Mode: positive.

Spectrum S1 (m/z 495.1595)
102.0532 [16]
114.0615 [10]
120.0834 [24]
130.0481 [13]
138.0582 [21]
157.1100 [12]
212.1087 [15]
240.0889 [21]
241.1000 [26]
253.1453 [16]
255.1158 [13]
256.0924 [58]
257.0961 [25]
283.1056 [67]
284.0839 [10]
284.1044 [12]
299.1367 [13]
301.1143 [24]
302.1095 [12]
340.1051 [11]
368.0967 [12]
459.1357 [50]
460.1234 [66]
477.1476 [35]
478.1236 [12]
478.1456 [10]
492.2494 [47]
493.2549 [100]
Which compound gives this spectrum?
Neutral losses: H2O to 477.1476, 2 H2O to 459.1357. No confident formula. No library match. Eluted at 4.3 min.

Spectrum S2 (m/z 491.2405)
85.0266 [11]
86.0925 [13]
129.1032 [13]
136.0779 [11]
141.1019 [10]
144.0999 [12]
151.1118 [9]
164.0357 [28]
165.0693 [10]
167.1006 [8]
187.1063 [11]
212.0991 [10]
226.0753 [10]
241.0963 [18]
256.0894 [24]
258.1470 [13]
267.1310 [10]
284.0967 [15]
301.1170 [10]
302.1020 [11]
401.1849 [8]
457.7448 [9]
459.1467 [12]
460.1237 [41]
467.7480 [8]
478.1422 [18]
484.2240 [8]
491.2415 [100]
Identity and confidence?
Low-mass fragments fit 151.1118 C10H15O+, 141.1019 C7H13N2O+. No confident formula. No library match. Eluted at 4.3 min.

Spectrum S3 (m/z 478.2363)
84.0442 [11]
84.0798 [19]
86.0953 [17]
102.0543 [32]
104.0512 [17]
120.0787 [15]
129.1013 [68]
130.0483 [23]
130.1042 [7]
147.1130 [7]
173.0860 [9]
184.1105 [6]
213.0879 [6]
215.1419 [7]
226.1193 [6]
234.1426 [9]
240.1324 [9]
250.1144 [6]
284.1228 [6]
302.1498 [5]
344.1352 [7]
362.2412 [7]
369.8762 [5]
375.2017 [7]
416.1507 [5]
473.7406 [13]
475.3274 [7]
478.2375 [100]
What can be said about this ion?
Low-mass fragments fit 102.0543 C4H8NO2+, 86.0953 C5H12N+, 84.0798 C5H10N+, 84.0442 C4H6NO+. No confident formula. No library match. Eluted at 4.3 min.

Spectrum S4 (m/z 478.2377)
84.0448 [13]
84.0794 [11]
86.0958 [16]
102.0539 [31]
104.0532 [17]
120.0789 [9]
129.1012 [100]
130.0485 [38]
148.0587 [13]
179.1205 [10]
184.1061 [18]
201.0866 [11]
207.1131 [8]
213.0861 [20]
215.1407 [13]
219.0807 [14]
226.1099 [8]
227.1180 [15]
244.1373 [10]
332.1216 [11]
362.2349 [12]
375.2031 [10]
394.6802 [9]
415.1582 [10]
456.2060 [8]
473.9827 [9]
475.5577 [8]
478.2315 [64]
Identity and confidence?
Low-mass fragments fit 130.0485 C5H8NO3+, 102.0539 C4H8NO2+, 86.0958 C5H12N+, 84.0448 C4H6NO+. No confident formula. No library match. Eluted at 4.3 min.

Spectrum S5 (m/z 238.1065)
120.0795 [100] (C8H10N+)
121.0874 [10] (C8H11N+•)
131.0479 [4] (C9H7O+)
166.0864 [22] (C9H12NO2+ (loss of C3H4O2))
173.9835 [8]
177.0115 [6]
180.9706 [4]
188.0725 [4]
190.9973 [7]
192.1020 [64]
193.1081 [10]
196.9937 [8]
212.9480 [5]
219.0365 [5]
220.0957 [5] (C12H14NO3+ (loss of H2O))
238.1078 [42] (C12H16NO4+ precursor)
What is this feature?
Ion formula probably C12H16NO4+. This spectrum alone may not be enough to confirm it. Eluted at 4.3 min.
Possible structures for C12H15NO4 [M+H]+ (probability): 11% N-lactoyl-phenylalanine, CC(O)C(=O)NC(Cc1ccccc1)C(=O)O | 89% not listed

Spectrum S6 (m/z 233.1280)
116.0469 [4]
117.0565 [7]
118.0604 [6]
130.0653 [5] (C9H8N+)
131.0186 [4]
132.0799 [19] (C9H10N+)
143.0738 [9]
144.0791 [16] (C10H10N+ (loss of C3H7NO2))
146.0573 [8]
148.9356 [3]
149.9387 [7]
159.0926 [14]
160.0952 [5]
168.9403 [4]
170.0568 [5]
171.0480 [4]
171.0673 [4]
172.1082 [6]
173.1156 [4]
174.0892 [14]
175.0868 [5]
188.1182 [5]
204.0480 [4]
207.0293 [4]
213.0053 [4]
216.1004 [100] (C13H14NO2+ (loss of NH3))
217.1062 [10]
233.1273 [34] (C13H17N2O2+ precursor)
What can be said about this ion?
[M+H]+ of C13H16N2O2; a weak lead is Tryptophan ethyl ester, CCOC(=O)C(N)Cc1c[nH]c2ccccc12 or something close to it. This scan alone may not settle the call. Eluted at 4.3 min.
Possible structures for C13H16N2O2 [M+H]+ (probability): 28% Tryptophan ethyl ester, CCOC(=O)C(N)Cc1c[nH]c2ccccc12 | 3% ethyl 2-amino-3-(1H-indol-4-yl)propanoate, CCOC(=O)C(N)Cc1cccc2[nH]ccc12 | 69% not listed

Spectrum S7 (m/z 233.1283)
86.0958 [3]
97.0235 [2]
99.9787 [3]
109.1000 [2]
115.0550 [3]
132.0795 [15] (C9H10N+)
132.9578 [3]
142.0610 [2]
143.0699 [9]
144.0424 [3]
144.0812 [6]
145.0778 [2]
146.0501 [2]
146.0659 [4]
159.0892 [10]
160.0947 [2]
170.0577 [6]
174.0900 [15] (C11H12NO+ (loss of C2H5NO))
184.0350 [3]
188.0450 [3]
190.9437 [3]
190.9593 [2]
191.0188 [2]
216.1002 [100] (C13H14NO2+ (loss of NH3))
217.1027 [15]
233.1285 [23] (C13H17N2O2+ precursor)
Identity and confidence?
[M+H]+ of C13H16N2O2; a weak lead is Tryptophan ethyl ester, CCOC(=O)C(N)Cc1c[nH]c2ccccc12 or something close to it. This scan alone may not settle the call. Eluted at 4.3 min.
Possible structures for C13H16N2O2 [M+H]+ (probability): 28% Tryptophan ethyl ester, CCOC(=O)C(N)Cc1c[nH]c2ccccc12 | 3% ethyl 2-amino-3-(1H-indol-4-yl)propanoate, CCOC(=O)C(N)Cc1cccc2[nH]ccc12 | 69% not listed

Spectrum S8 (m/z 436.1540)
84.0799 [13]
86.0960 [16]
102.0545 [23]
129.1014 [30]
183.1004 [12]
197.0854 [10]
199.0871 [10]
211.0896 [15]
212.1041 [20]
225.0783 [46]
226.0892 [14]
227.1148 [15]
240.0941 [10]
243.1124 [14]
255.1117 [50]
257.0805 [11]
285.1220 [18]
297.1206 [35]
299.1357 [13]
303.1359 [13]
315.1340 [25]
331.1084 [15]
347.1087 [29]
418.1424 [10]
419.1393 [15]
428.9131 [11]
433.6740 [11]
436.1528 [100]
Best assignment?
Neutral losses: H2O to 418.1424. Low-mass fragments fit 102.0545 C4H8NO2+, 86.0960 C5H12N+, 84.0799 C5H10N+. Tentative formulas, best first: C20H26N3O6S+ 0.20. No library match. Eluted at 4.3 min.

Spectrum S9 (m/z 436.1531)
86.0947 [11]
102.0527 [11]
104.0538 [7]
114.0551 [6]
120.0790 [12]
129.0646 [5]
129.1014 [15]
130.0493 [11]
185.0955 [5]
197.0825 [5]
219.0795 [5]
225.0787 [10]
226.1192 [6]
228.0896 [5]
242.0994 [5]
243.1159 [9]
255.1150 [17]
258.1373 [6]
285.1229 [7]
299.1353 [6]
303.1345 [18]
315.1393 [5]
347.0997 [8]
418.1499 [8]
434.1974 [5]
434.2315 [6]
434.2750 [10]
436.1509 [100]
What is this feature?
Low-mass fragments fit 130.0493 C5H8NO3+, 129.0646 C5H9N2O2+, 114.0551 C5H8NO2+. No confident formula. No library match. Eluted at 4.4 min.

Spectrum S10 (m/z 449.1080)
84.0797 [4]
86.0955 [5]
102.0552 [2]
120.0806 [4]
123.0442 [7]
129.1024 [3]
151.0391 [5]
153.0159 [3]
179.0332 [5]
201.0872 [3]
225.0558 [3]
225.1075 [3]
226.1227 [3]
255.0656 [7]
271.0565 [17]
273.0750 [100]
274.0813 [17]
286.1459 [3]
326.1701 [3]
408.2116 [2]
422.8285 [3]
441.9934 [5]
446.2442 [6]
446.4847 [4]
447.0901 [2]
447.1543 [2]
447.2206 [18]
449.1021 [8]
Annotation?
Neutral losses: C6H8O6 to 273.0750. Low-mass fragments fit 123.0442 C7H7O2+. No confident formula. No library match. Eluted at 4.4 min.

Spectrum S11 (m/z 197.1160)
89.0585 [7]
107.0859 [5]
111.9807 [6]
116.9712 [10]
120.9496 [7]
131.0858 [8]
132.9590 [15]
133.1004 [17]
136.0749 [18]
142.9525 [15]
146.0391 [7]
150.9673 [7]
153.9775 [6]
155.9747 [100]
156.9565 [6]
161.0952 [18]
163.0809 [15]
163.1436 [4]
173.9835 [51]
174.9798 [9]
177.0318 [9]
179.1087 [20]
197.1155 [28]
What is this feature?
The ion is C11H17O3+. Some main peaks are unassigned, so the spectrum may be mixed. Eluted at 4.5 min.

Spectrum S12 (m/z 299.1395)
86.0964 [4] (C5H12N+)
113.0659 [4]
113.8696 [4]
120.0788 [7]
123.1151 [3]
127.9739 [4]
135.0807 [3] (C9H11O+)
158.9770 [4]
168.0702 [4]
181.0840 [5] (C10H13O3+)
197.1040 [8] (C10H15NO3+•)
198.1137 [5] (C13H14N2+•)
209.0949 [4] (C15H13O+ (loss of C2H6N2O2))
209.1301 [4]
211.1261 [8]
212.1304 [19] (C14H16N2+•)
224.0942 [5] (C14H12N2O+•)
225.1023 [24] (C14H13N2O+ (loss of C3H6O2))
238.1226 [10] (C16H16NO+ (loss of CH3NO2))
239.1127 [4]
240.8086 [5]
247.0486 [4]
257.1253 [10]
271.1134 [5]
271.1395 [5]
277.0145 [4]
284.1137 [4] (C16H16N2O3+•)
299.1370 [100] (C17H19N2O3+ precursor)
Identity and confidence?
Ion formula probably C17H19N2O3+. This scan alone may not settle the call. Eluted at 4.5 min.

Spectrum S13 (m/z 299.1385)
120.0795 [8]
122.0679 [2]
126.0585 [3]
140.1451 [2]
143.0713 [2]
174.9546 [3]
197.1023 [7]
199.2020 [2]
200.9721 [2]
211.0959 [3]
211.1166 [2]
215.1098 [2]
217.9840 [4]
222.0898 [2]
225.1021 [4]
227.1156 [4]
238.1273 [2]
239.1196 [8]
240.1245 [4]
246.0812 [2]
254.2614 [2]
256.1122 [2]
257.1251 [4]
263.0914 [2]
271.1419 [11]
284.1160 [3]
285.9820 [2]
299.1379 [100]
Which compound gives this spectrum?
Ion C17H19N2O3+, likely [M+H]+ of C17H18N2O3; structure open. Eluted at 4.5 min.

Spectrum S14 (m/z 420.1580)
197.1095 [2]
211.1227 [3]
212.1290 [3]
225.0996 [3]
239.1155 [3]
240.1277 [2]
271.1448 [12]
272.1444 [2]
283.1169 [2]
299.1384 [100] (C17H19N2O3+)
300.1400 [19]
420.1637 [2]
Identity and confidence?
Ion C20H26N3O5S+, likely [M+H]+ of C20H25N3O5S; structure open. Eluted at 4.5 min.

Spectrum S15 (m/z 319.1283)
116.0673 [4]
122.0608 [4]
169.0919 [3]
170.0982 [3]
182.0859 [10]
192.0781 [5]
198.0766 [7]
199.0803 [4]
211.1403 [3]
212.0963 [8]
213.1002 [9] (C13H13N2O+)
225.0548 [3]
226.0732 [17] (C13H10N2O2+•)
227.1197 [5]
228.1037 [4]
239.0422 [3]
240.0873 [11] (C14H12N2O2+•)
241.0977 [57]
254.0912 [4]
255.1079 [11] (C12H17NO5+•)
256.0970 [30]
283.1068 [47] (C16H15N2O3+ (loss of 2 H2O))
284.1100 [22]
301.1182 [100] (C16H17N2O4+ (loss of H2O))
301.1616 [4]
302.1024 [30] (C16H16NO5+ (loss of NH3))
303.1018 [6]
319.1309 [8] (C16H19N2O5+ precursor)
Identity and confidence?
Ion C16H19N2O5+, likely [M+H]+ of C16H18N2O5; structure open. This scan alone may not settle the call. Eluted at 4.6 min.
Possible structures for C16H18N2O5 [M+H]+ (probability): 17% C=CC1=C(C)C(=O)NC1(O)C=C1NC(=O)C(CCC(=O)O)=C1C | 7% C=CC1=C(C)C(=O)NC1=CC1(O)NC(=O)C(CCC(=O)O)=C1C | 5% C=CC1=C(C)C(O)(C=C2NC(=O)C(CCC(=O)O)=C2C)NC1=O | 71% not listed

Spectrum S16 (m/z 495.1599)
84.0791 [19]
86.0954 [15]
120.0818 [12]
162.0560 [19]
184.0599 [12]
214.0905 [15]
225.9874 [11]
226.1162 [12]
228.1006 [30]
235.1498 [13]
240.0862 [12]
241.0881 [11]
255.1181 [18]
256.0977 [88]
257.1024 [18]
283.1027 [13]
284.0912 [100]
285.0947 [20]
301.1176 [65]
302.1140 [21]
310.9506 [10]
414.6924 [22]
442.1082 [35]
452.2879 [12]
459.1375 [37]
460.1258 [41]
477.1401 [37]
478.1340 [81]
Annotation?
Neutral losses: 2 H2O to 459.1375. Tentative formulas, best first: C22H27N2O11+ 0.77. Assuming C22H27N2O11+: fragment formulas: 478.1340 C22H24NO11+, 459.1375 C22H23N2O9+, 301.1176 C16H17N2O4+, 284.0912 C16H14NO4+, 255.1181 C8H19N2O7+, 240.0862 C11H14NO5+, 228.1006 C14H14NO2+, 214.0905 C6H16NO7+, 184.0599 C8H10NO4+, 86.0954 C5H12N+. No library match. Eluted at 4.6 min.

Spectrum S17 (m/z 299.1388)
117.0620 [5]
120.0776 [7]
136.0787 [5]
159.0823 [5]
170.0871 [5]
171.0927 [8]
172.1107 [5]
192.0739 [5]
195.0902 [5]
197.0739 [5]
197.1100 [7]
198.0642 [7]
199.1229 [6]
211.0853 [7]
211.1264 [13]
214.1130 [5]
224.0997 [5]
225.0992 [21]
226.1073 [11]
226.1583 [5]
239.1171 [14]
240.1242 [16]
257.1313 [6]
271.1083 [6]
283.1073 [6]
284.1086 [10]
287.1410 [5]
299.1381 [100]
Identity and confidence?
Ion C17H19N2O3+, likely [M+H]+ of C17H18N2O3; structure open. Eluted at 4.6 min.

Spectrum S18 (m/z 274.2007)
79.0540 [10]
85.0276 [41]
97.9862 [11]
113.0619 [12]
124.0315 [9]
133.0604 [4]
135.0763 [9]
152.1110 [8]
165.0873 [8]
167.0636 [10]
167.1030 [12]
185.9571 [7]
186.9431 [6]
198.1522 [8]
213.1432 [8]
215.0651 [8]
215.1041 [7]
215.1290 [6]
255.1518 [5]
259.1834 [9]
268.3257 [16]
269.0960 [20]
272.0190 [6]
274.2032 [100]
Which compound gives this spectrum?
Low-mass fragments fit 85.0276 C4H5O2+. No confident formula. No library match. Eluted at 4.7 min.

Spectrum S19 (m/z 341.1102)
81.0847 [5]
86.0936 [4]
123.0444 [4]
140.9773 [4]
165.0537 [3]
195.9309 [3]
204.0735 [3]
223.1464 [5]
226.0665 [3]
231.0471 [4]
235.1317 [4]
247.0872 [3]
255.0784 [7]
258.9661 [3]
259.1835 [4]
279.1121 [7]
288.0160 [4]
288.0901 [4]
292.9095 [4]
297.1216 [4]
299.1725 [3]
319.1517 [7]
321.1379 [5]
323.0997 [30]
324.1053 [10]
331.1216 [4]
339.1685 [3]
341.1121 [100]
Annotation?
Neutral losses: H2O to 323.0997. Tentative formulas, best first: C16H16F3N2O3+ 0.16. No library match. Eluted at 4.7 min.

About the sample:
Sample origin: Mus musculus
Mass spectrometer: Bruker impact HD (Q-TOF)
Preparation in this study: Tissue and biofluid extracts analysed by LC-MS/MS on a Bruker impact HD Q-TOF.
Time: embryonic day 17.5
Data set: Maternal and fetal metabolites during MIA (mouse) E17.5
Tags: Microbiome, pregnancy, fetomaternal
